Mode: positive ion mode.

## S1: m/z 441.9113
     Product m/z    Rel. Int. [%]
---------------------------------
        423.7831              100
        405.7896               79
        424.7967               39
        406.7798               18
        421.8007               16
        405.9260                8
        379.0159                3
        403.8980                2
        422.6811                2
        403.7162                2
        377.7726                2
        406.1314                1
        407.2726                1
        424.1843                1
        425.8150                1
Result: Likely inorganic or metal-containing ion. Confidence 0.65. RT = 2.9 min

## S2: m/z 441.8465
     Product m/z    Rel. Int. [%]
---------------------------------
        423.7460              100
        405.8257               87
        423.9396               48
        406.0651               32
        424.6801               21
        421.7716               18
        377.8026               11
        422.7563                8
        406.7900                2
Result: Likely inorganic or metal-containing ion. Confidence 0.65. RT = 3.0 min

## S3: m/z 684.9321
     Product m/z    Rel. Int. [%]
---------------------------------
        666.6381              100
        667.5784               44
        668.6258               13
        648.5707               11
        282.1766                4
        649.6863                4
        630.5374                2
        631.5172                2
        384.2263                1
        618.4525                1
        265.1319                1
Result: Likely inorganic or metal-containing ion. Confidence 0.65. RT = 12.5 min

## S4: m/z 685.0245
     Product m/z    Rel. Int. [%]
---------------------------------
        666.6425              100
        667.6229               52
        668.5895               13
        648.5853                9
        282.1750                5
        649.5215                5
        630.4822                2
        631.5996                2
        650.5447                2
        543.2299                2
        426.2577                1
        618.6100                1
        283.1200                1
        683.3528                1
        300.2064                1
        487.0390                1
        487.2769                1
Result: Likely inorganic or metal-containing ion. Confidence 0.65. RT = 12.7 min

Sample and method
Organism or sample type: Fungi
MS platform: amaZon X
Preparation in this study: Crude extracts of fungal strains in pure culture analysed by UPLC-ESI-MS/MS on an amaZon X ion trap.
This injection: setting: root endosphere isolate; material: crude extract of pure fungal culture; method: UPLC-ESI-MS/MS, amaZon X
Project: Metabolomics-based chemotaxonomy of root endophytic fungi - UPLC-ESI-MS/MS dataset
Tags: Endophytes, Fungi
Repository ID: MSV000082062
